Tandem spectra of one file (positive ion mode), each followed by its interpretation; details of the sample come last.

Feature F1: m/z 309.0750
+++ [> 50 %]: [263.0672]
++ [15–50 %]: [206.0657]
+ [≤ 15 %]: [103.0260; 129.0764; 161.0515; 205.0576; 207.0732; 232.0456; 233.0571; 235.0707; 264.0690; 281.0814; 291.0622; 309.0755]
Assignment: Ion formula probably C18H13O5+. A better scan would help confirm this. RT 3.5 min.

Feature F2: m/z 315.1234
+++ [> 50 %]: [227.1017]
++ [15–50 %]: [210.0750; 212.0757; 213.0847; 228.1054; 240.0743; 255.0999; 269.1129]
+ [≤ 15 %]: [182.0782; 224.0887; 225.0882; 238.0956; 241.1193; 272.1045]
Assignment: Ion formula probably C18H19O5+. A better scan would help confirm this. Much of the strong signal is not assigned to this ion. RT 3.7 min.

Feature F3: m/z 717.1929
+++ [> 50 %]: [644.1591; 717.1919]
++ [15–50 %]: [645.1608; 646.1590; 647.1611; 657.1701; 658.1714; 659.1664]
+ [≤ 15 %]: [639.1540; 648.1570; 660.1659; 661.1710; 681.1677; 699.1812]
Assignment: Losses from the precursor: H2O to 699.1812, C2H4O2 to 657.1701. No confident formula. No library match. RT 4.2 min.

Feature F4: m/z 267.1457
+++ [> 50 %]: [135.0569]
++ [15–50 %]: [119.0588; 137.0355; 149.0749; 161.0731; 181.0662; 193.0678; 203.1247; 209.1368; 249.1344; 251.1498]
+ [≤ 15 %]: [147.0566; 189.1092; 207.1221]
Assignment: Losses from the precursor: H2O to 249.1344. No confident formula. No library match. RT 4.4 min.

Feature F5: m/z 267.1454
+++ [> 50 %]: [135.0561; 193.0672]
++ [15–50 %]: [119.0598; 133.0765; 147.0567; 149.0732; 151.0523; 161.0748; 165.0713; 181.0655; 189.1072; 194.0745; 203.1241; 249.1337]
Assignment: Losses from the precursor: H2O to 249.1337. Small ions: 133.0765 C8H9N2+, 119.0598 C7H7N2+. No confident formula. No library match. RT 4.5 min.

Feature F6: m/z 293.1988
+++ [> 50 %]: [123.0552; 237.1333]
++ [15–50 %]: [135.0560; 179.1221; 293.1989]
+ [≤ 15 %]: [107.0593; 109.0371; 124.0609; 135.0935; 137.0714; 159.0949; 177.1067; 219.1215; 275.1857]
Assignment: Small ions: 137.0714 C7H9N2O+. Candidate ion formulas, none certain: C15H25N4O2+ 0.23. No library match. RT 4.7 min.

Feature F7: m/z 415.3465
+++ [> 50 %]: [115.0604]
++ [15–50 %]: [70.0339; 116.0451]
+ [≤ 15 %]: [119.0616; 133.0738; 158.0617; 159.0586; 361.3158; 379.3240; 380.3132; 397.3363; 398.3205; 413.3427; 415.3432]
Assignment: Losses from the precursor: NH3 to 398.3205, 2 H2O to 379.3240. No confident formula. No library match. RT 4.9 min.

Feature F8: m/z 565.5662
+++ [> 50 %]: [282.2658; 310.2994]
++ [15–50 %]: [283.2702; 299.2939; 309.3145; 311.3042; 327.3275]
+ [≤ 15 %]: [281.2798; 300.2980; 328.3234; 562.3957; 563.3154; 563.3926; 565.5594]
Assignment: Candidate ion formulas, none certain: C36H73N2O2+ 0.36. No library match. RT 7.2 min.

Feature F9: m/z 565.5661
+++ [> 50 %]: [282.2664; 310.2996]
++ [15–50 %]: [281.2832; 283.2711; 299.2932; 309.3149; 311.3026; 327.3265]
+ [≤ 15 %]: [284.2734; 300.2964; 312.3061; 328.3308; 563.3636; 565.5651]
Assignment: Candidate ion formulas, none certain: C36H73N2O2+ 0.53. If right, neutral C36H72N2O2, [M+H]+. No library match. RT 7.3 min.

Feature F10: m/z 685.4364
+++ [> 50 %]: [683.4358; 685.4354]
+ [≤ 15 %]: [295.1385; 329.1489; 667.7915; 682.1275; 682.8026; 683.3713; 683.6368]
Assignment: Ion formula probably C42H63NaO4P+. Another ion of the same compound would help confirm this. RT 8.3 min.

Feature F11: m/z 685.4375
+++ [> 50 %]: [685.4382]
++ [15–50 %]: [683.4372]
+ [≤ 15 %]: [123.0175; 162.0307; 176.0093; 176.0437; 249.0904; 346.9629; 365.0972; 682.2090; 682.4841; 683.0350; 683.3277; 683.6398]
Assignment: Ion formula probably C42H63NaO4P+. Another ion of the same compound would help confirm this. RT 8.4 min.

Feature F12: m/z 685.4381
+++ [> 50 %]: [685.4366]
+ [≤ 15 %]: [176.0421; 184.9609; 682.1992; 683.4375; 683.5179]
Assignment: Ion formula probably C42H63NaO4P+. Another ion of the same compound would help confirm this. RT 8.4 min.

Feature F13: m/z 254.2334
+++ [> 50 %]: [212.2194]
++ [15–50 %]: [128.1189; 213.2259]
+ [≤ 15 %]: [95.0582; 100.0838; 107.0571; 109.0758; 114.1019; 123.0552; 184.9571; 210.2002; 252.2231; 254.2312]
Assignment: Small ions: 114.1019 C5H12N3+, 109.0758 C6H9N2+. No confident formula. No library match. RT 9.2 min.

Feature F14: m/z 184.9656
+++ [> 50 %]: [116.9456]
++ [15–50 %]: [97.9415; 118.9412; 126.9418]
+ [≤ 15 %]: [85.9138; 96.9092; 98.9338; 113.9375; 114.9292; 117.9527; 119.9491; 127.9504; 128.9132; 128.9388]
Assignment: Likely inorganic or metal-containing ion. Confidence 0.80. RT 9.5 min.

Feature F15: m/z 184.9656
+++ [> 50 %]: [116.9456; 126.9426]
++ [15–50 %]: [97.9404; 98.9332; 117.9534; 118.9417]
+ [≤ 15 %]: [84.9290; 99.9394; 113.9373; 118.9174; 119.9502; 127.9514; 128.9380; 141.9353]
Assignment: Likely inorganic or metal-containing ion. Confidence 0.80. RT 9.6 min.

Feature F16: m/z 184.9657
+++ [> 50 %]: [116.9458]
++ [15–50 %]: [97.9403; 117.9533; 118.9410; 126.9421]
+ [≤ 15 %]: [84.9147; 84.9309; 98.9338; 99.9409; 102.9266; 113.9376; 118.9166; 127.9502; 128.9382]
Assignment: Likely inorganic or metal-containing ion. Confidence 0.80. RT 9.6 min.

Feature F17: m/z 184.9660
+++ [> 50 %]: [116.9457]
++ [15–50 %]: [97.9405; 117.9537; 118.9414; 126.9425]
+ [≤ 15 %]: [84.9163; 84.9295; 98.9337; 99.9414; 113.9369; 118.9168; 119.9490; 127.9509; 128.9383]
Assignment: Likely inorganic or metal-containing ion. Confidence 0.80. RT 9.6 min.

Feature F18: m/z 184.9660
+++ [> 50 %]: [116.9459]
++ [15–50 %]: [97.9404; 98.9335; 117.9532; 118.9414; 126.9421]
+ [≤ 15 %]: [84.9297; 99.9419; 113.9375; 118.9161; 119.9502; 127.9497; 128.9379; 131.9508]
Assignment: Likely inorganic or metal-containing ion. Confidence 0.80. RT 9.7 min.

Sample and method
Organism: Amycolatopsis sp. AA4
Instrument: impact HD
Time: 4 days
Extract: 50% methanol in water
Medium: ISP2 agar
Genome: CP024894
Method: C18 reversed phase, positive ESI, Q-TOF (impact HD)
Strain: AA4
Dataset: Amycolatopsis sp AA4 - small dataset
